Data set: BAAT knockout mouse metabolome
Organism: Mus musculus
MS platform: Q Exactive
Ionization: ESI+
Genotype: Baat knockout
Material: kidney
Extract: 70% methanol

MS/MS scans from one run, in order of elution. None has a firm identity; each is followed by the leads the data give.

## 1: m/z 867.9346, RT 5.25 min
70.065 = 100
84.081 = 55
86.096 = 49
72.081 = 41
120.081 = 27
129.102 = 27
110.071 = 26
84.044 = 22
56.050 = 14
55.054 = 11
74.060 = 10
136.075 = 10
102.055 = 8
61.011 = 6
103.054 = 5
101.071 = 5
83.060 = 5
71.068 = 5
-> Small ions: 136.075 C8H10NO+, 129.102 C6H13N2O+, 120.081 C8H10N+, 110.071 C5H8N3+, 103.054 C8H7+, 102.055 C4H8NO2+, 101.071 C4H9N2O+, 86.096 C5H12N+, 84.081 C5H10N+, 84.044 C4H6NO+, 83.060 C4H7N2+, 74.060 C3H8NO+, 72.081 C4H10N+, 70.065 C4H8N+, 56.050 C3H6N+, 55.054 C4H7+. Possible markers: 120.081 (phenylalanine immonium), 110.071 (histidine immonium), 86.096 (leucine or isoleucine immonium).

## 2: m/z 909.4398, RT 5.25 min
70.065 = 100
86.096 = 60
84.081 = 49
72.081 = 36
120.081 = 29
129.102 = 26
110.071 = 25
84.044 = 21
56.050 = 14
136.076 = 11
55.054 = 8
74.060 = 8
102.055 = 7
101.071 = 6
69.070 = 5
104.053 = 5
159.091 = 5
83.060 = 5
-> Small ions: 136.076 C8H10NO+, 129.102 C6H13N2O+, 120.081 C8H10N+, 110.071 C5H8N3+, 102.055 C4H8NO2+, 101.071 C4H9N2O+, 86.096 C5H12N+, 84.081 C5H10N+, 84.044 C4H6NO+, 74.060 C3H8NO+, 72.081 C4H10N+, 70.065 C4H8N+, 56.050 C3H6N+, 55.054 C4H7+. Possible markers: 120.081 (phenylalanine immonium), 110.071 (histidine immonium), 86.096 (leucine or isoleucine immonium).

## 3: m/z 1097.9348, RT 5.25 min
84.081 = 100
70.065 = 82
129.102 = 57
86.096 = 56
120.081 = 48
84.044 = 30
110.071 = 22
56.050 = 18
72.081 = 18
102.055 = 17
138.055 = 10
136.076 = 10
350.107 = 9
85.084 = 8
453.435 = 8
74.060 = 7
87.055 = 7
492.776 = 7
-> Small ions: 138.055 C7H8NO2+, 136.076 C8H10NO+, 129.102 C6H13N2O+, 120.081 C8H10N+, 110.071 C5H8N3+, 102.055 C4H8NO2+, 87.055 C3H7N2O+, 86.096 C5H12N+, 84.081 C5H10N+, 84.044 C4H6NO+, 74.060 C3H8NO+, 72.081 C4H10N+, 70.065 C4H8N+, 56.050 C3H6N+. Possible markers: 120.081 (phenylalanine immonium), 110.071 (histidine immonium), 86.096 (leucine or isoleucine immonium).

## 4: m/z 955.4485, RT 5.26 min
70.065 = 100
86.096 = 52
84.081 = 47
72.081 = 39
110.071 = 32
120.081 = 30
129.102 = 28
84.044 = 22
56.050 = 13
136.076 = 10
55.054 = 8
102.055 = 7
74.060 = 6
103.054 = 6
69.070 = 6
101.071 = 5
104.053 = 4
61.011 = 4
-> Small ions: 136.076 C8H10NO+, 129.102 C6H13N2O+, 120.081 C8H10N+, 110.071 C5H8N3+, 103.054 C8H7+, 102.055 C4H8NO2+, 101.071 C4H9N2O+, 86.096 C5H12N+, 84.081 C5H10N+, 84.044 C4H6NO+, 74.060 C3H8NO+, 72.081 C4H10N+, 70.065 C4H8N+, 69.070 C5H9+, 56.050 C3H6N+, 55.054 C4H7+. Possible markers: 120.081 (phenylalanine immonium), 110.071 (histidine immonium), 86.096 (leucine or isoleucine immonium).

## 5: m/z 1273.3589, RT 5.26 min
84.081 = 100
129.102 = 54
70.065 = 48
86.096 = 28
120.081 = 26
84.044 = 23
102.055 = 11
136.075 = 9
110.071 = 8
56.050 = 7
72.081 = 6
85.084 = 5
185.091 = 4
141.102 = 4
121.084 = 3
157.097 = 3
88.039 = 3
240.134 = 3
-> Small ions: 136.075 C8H10NO+, 129.102 C6H13N2O+, 120.081 C8H10N+, 110.071 C5H8N3+, 102.055 C4H8NO2+, 86.096 C5H12N+, 84.081 C5H10N+, 84.044 C4H6NO+, 72.081 C4H10N+, 70.065 C4H8N+, 56.050 C3H6N+. Possible markers: 120.081 (phenylalanine immonium), 86.096 (leucine or isoleucine immonium), 84.081 (lysine or pipecolate immonium).

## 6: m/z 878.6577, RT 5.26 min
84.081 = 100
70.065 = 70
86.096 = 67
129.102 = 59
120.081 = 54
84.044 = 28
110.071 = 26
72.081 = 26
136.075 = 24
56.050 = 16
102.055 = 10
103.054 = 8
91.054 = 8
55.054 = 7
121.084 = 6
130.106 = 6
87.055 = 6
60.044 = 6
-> Small ions: 136.075 C8H10NO+, 129.102 C6H13N2O+, 120.081 C8H10N+, 110.071 C5H8N3+, 103.054 C8H7+, 102.055 C4H8NO2+, 91.054 C7H7+, 87.055 C3H7N2O+, 86.096 C5H12N+, 84.081 C5H10N+, 84.044 C4H6NO+, 72.081 C4H10N+, 70.065 C4H8N+, 60.044 C2H6NO+, 56.050 C3H6N+, 55.054 C4H7+. Possible markers: 136.075 (tyrosine immonium), 120.081 (phenylalanine immonium), 110.071 (histidine immonium).

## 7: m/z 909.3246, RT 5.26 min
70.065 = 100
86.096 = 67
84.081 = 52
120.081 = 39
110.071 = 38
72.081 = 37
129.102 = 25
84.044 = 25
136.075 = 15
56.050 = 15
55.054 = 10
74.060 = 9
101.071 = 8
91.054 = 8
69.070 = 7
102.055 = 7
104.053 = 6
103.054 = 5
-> Small ions: 136.075 C8H10NO+, 129.102 C6H13N2O+, 120.081 C8H10N+, 110.071 C5H8N3+, 102.055 C4H8NO2+, 101.071 C4H9N2O+, 91.054 C7H7+, 86.096 C5H12N+, 84.081 C5H10N+, 84.044 C4H6NO+, 74.060 C3H8NO+, 72.081 C4H10N+, 70.065 C4H8N+, 69.070 C5H9+, 56.050 C3H6N+, 55.054 C4H7+. Possible markers: 136.075 (tyrosine immonium), 120.081 (phenylalanine immonium), 110.071 (histidine immonium).

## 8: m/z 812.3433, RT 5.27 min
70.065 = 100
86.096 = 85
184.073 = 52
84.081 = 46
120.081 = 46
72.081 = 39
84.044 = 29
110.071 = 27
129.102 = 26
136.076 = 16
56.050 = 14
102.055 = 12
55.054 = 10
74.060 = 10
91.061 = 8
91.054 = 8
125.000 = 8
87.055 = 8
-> Small ions: 136.076 C8H10NO+, 129.102 C6H13N2O+, 120.081 C8H10N+, 110.071 C5H8N3+, 102.055 C4H8NO2+, 91.054 C7H7+, 87.055 C3H7N2O+, 86.096 C5H12N+, 84.081 C5H10N+, 84.044 C4H6NO+, 74.060 C3H8NO+, 72.081 C4H10N+, 70.065 C4H8N+, 56.050 C3H6N+, 55.054 C4H7+. Possible markers: 136.076 (tyrosine immonium), 120.081 (phenylalanine immonium), 110.071 (histidine immonium).

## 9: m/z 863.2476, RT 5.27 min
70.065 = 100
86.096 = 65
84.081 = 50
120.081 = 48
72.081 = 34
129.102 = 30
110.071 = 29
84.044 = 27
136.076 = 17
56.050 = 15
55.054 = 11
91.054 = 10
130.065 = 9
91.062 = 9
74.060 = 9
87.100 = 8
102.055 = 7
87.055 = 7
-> Small ions: 136.076 C8H10NO+, 130.065 C9H8N+, 129.102 C6H13N2O+, 120.081 C8H10N+, 110.071 C5H8N3+, 102.055 C4H8NO2+, 91.054 C7H7+, 87.055 C3H7N2O+, 86.096 C5H12N+, 84.081 C5H10N+, 84.044 C4H6NO+, 74.060 C3H8NO+, 72.081 C4H10N+, 70.065 C4H8N+, 56.050 C3H6N+, 55.054 C4H7+. Possible markers: 136.076 (tyrosine immonium), 120.081 (phenylalanine immonium), 110.071 (histidine immonium).

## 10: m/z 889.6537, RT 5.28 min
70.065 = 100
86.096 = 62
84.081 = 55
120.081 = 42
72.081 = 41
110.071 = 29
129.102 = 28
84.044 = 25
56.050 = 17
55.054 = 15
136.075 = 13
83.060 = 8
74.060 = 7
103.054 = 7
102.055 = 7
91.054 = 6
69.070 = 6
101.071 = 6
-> Small ions: 136.075 C8H10NO+, 129.102 C6H13N2O+, 120.081 C8H10N+, 110.071 C5H8N3+, 103.054 C8H7+, 102.055 C4H8NO2+, 101.071 C4H9N2O+, 91.054 C7H7+, 86.096 C5H12N+, 84.081 C5H10N+, 84.044 C4H6NO+, 83.060 C4H7N2+, 74.060 C3H8NO+, 72.081 C4H10N+, 70.065 C4H8N+, 69.070 C5H9+, 56.050 C3H6N+, 55.054 C4H7+. Possible markers: 120.081 (phenylalanine immonium), 110.071 (histidine immonium), 86.096 (leucine or isoleucine immonium).

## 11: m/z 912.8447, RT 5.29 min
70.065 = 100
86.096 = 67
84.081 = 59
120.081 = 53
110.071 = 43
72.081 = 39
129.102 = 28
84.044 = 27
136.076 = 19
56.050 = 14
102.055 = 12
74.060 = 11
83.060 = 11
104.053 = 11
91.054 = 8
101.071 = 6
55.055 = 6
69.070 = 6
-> Small ions: 136.076 C8H10NO+, 129.102 C6H13N2O+, 120.081 C8H10N+, 110.071 C5H8N3+, 102.055 C4H8NO2+, 101.071 C4H9N2O+, 91.054 C7H7+, 86.096 C5H12N+, 84.081 C5H10N+, 84.044 C4H6NO+, 83.060 C4H7N2+, 74.060 C3H8NO+, 72.081 C4H10N+, 70.065 C4H8N+, 69.070 C5H9+, 56.050 C3H6N+, 55.055 C4H7+. Possible markers: 136.076 (tyrosine immonium), 120.081 (phenylalanine immonium), 110.071 (histidine immonium).

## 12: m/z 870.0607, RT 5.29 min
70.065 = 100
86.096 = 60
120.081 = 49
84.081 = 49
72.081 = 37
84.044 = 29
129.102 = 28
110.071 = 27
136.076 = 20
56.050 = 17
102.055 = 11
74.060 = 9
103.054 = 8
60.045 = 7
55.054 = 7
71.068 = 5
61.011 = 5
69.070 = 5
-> Small ions: 136.076 C8H10NO+, 129.102 C6H13N2O+, 120.081 C8H10N+, 110.071 C5H8N3+, 103.054 C8H7+, 102.055 C4H8NO2+, 86.096 C5H12N+, 84.081 C5H10N+, 84.044 C4H6NO+, 74.060 C3H8NO+, 72.081 C4H10N+, 70.065 C4H8N+, 69.070 C5H9+, 60.045 C2H6NO+, 56.050 C3H6N+, 55.054 C4H7+. Possible markers: 136.076 (tyrosine immonium), 120.081 (phenylalanine immonium), 110.071 (histidine immonium).

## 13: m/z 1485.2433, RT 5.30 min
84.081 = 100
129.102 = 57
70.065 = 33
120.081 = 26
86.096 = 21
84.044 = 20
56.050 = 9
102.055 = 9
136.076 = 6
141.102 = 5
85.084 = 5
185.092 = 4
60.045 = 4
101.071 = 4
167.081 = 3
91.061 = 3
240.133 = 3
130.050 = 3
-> Small ions: 141.102 C7H13N2O+, 136.076 C8H10NO+, 129.102 C6H13N2O+, 120.081 C8H10N+, 102.055 C4H8NO2+, 86.096 C5H12N+, 84.081 C5H10N+, 84.044 C4H6NO+, 70.065 C4H8N+, 56.050 C3H6N+. Possible markers: 120.081 (phenylalanine immonium), 86.096 (leucine or isoleucine immonium), 84.081 (lysine or pipecolate immonium).

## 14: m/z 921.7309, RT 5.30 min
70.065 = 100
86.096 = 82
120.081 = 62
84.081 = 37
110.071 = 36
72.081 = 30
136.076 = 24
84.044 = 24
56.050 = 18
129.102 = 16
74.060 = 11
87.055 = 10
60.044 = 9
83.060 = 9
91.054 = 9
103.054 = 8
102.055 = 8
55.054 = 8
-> Small ions: 136.076 C8H10NO+, 129.102 C6H13N2O+, 120.081 C8H10N+, 110.071 C5H8N3+, 103.054 C8H7+, 102.055 C4H8NO2+, 91.054 C7H7+, 87.055 C3H7N2O+, 86.096 C5H12N+, 84.081 C5H10N+, 84.044 C4H6NO+, 83.060 C4H7N2+, 74.060 C3H8NO+, 72.081 C4H10N+, 70.065 C4H8N+, 60.044 C2H6NO+, 56.050 C3H6N+, 55.054 C4H7+. Possible markers: 136.076 (tyrosine immonium), 120.081 (phenylalanine immonium), 110.071 (histidine immonium).

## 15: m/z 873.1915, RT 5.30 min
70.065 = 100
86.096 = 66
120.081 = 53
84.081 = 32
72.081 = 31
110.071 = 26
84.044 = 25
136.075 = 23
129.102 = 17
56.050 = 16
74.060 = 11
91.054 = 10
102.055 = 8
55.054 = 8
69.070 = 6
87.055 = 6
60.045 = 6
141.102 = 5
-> Small ions: 141.102 C7H13N2O+, 136.075 C8H10NO+, 129.102 C6H13N2O+, 120.081 C8H10N+, 110.071 C5H8N3+, 102.055 C4H8NO2+, 91.054 C7H7+, 87.055 C3H7N2O+, 86.096 C5H12N+, 84.081 C5H10N+, 84.044 C4H6NO+, 74.060 C3H8NO+, 72.081 C4H10N+, 70.065 C4H8N+, 69.070 C5H9+, 60.045 C2H6NO+, 56.050 C3H6N+, 55.054 C4H7+. Possible markers: 136.075 (tyrosine immonium), 120.081 (phenylalanine immonium), 110.071 (histidine immonium).

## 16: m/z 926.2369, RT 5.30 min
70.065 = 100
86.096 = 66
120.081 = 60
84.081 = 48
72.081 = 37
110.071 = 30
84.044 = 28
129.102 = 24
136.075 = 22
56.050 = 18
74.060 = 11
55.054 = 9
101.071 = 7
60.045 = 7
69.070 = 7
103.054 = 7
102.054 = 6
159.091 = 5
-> Small ions: 136.075 C8H10NO+, 129.102 C6H13N2O+, 120.081 C8H10N+, 110.071 C5H8N3+, 103.054 C8H7+, 102.054 C4H8NO2+, 101.071 C4H9N2O+, 86.096 C5H12N+, 84.081 C5H10N+, 84.044 C4H6NO+, 74.060 C3H8NO+, 72.081 C4H10N+, 70.065 C4H8N+, 69.070 C5H9+, 60.045 C2H6NO+, 56.050 C3H6N+, 55.054 C4H7+. Possible markers: 136.075 (tyrosine immonium), 120.081 (phenylalanine immonium), 110.071 (histidine immonium).

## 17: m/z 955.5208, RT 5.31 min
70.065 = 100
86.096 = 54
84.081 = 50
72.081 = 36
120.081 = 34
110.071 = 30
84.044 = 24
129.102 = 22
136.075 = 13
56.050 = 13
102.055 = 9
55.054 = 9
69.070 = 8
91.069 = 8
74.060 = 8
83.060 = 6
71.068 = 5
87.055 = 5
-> Small ions: 136.075 C8H10NO+, 129.102 C6H13N2O+, 120.081 C8H10N+, 110.071 C5H8N3+, 102.055 C4H8NO2+, 87.055 C3H7N2O+, 86.096 C5H12N+, 84.081 C5H10N+, 84.044 C4H6NO+, 83.060 C4H7N2+, 74.060 C3H8NO+, 72.081 C4H10N+, 70.065 C4H8N+, 69.070 C5H9+, 56.050 C3H6N+, 55.054 C4H7+. Possible markers: 120.081 (phenylalanine immonium), 110.071 (histidine immonium), 86.096 (leucine or isoleucine immonium).

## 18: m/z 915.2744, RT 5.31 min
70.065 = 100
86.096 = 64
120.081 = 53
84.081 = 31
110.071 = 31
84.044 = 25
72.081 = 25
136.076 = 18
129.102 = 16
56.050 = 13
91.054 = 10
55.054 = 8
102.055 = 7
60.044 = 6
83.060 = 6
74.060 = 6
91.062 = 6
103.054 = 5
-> Small ions: 136.076 C8H10NO+, 129.102 C6H13N2O+, 120.081 C8H10N+, 110.071 C5H8N3+, 103.054 C8H7+, 102.055 C4H8NO2+, 91.054 C7H7+, 86.096 C5H12N+, 84.081 C5H10N+, 84.044 C4H6NO+, 83.060 C4H7N2+, 74.060 C3H8NO+, 72.081 C4H10N+, 70.065 C4H8N+, 60.044 C2H6NO+, 56.050 C3H6N+, 55.054 C4H7+. Possible markers: 136.076 (tyrosine immonium), 120.081 (phenylalanine immonium), 110.071 (histidine immonium).

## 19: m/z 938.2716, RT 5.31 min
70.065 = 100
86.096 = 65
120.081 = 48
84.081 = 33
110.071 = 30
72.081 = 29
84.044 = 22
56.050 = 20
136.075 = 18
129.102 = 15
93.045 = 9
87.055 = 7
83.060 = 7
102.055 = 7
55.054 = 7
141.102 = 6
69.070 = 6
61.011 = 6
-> Small ions: 141.102 C7H13N2O+, 136.075 C8H10NO+, 129.102 C6H13N2O+, 120.081 C8H10N+, 110.071 C5H8N3+, 102.055 C4H8NO2+, 93.045 C5H5N2+, 87.055 C3H7N2O+, 86.096 C5H12N+, 84.081 C5H10N+, 84.044 C4H6NO+, 83.060 C4H7N2+, 72.081 C4H10N+, 70.065 C4H8N+, 69.070 C5H9+, 56.050 C3H6N+, 55.054 C4H7+. Possible markers: 136.075 (tyrosine immonium), 120.081 (phenylalanine immonium), 110.071 (histidine immonium).

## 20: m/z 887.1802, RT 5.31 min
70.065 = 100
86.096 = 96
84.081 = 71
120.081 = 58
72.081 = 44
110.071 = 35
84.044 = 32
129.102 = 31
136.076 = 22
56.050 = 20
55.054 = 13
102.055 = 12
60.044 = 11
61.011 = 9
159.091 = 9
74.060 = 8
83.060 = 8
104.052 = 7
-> Small ions: 159.091 C10H11N2+, 136.076 C8H10NO+, 129.102 C6H13N2O+, 120.081 C8H10N+, 110.071 C5H8N3+, 102.055 C4H8NO2+, 86.096 C5H12N+, 84.081 C5H10N+, 84.044 C4H6NO+, 83.060 C4H7N2+, 74.060 C3H8NO+, 72.081 C4H10N+, 70.065 C4H8N+, 60.044 C2H6NO+, 56.050 C3H6N+, 55.054 C4H7+. Possible markers: 136.076 (tyrosine immonium), 120.081 (phenylalanine immonium), 110.071 (histidine immonium).

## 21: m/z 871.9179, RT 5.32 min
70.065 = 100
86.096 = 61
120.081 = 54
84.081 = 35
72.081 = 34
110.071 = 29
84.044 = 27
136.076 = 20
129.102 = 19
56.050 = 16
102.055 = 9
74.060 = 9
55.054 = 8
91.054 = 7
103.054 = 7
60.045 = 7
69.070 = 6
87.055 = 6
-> Small ions: 136.076 C8H10NO+, 129.102 C6H13N2O+, 120.081 C8H10N+, 110.071 C5H8N3+, 103.054 C8H7+, 102.055 C4H8NO2+, 91.054 C7H7+, 87.055 C3H7N2O+, 86.096 C5H12N+, 84.081 C5H10N+, 84.044 C4H6NO+, 74.060 C3H8NO+, 72.081 C4H10N+, 70.065 C4H8N+, 69.070 C5H9+, 60.045 C2H6NO+, 56.050 C3H6N+, 55.054 C4H7+. Possible markers: 136.076 (tyrosine immonium), 120.081 (phenylalanine immonium), 110.071 (histidine immonium).

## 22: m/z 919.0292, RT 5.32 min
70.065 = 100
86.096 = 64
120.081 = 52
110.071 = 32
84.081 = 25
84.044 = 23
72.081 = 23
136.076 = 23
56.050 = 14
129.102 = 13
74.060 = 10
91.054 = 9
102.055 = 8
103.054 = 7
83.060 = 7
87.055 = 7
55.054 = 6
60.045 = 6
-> Small ions: 136.076 C8H10NO+, 129.102 C6H13N2O+, 120.081 C8H10N+, 110.071 C5H8N3+, 103.054 C8H7+, 102.055 C4H8NO2+, 91.054 C7H7+, 87.055 C3H7N2O+, 86.096 C5H12N+, 84.081 C5H10N+, 84.044 C4H6NO+, 83.060 C4H7N2+, 74.060 C3H8NO+, 72.081 C4H10N+, 70.065 C4H8N+, 60.045 C2H6NO+, 56.050 C3H6N+, 55.054 C4H7+. Possible markers: 136.076 (tyrosine immonium), 120.081 (phenylalanine immonium), 110.071 (histidine immonium).

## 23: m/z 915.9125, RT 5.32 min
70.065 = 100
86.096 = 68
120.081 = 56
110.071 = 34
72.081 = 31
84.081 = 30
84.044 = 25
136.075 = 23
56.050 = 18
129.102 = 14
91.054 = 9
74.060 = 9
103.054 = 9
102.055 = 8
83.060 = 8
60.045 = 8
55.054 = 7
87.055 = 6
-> Small ions: 136.075 C8H10NO+, 129.102 C6H13N2O+, 120.081 C8H10N+, 110.071 C5H8N3+, 103.054 C8H7+, 102.055 C4H8NO2+, 91.054 C7H7+, 87.055 C3H7N2O+, 86.096 C5H12N+, 84.081 C5H10N+, 84.044 C4H6NO+, 83.060 C4H7N2+, 74.060 C3H8NO+, 72.081 C4H10N+, 70.065 C4H8N+, 60.045 C2H6NO+, 56.050 C3H6N+, 55.054 C4H7+. Possible markers: 136.075 (tyrosine immonium), 120.081 (phenylalanine immonium), 110.071 (histidine immonium).

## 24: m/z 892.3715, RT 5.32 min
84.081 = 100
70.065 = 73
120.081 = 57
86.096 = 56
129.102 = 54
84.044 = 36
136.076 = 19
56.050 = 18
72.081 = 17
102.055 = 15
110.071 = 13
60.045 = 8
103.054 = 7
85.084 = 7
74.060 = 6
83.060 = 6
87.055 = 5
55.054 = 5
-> Small ions: 136.076 C8H10NO+, 129.102 C6H13N2O+, 120.081 C8H10N+, 110.071 C5H8N3+, 103.054 C8H7+, 102.055 C4H8NO2+, 87.055 C3H7N2O+, 86.096 C5H12N+, 84.081 C5H10N+, 84.044 C4H6NO+, 83.060 C4H7N2+, 74.060 C3H8NO+, 72.081 C4H10N+, 70.065 C4H8N+, 60.045 C2H6NO+, 56.050 C3H6N+. Possible markers: 136.076 (tyrosine immonium), 120.081 (phenylalanine immonium), 86.096 (leucine or isoleucine immonium).

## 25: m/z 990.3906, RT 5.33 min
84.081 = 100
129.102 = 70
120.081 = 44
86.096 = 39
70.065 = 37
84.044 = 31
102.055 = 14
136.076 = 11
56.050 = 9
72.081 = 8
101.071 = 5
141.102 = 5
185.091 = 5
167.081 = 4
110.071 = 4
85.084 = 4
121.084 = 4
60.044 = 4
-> Small ions: 136.076 C8H10NO+, 129.102 C6H13N2O+, 120.081 C8H10N+, 102.055 C4H8NO2+, 101.071 C4H9N2O+, 86.096 C5H12N+, 84.081 C5H10N+, 84.044 C4H6NO+, 72.081 C4H10N+, 70.065 C4H8N+, 56.050 C3H6N+. Possible markers: 120.081 (phenylalanine immonium), 86.096 (leucine or isoleucine immonium), 84.081 (lysine or pipecolate immonium).
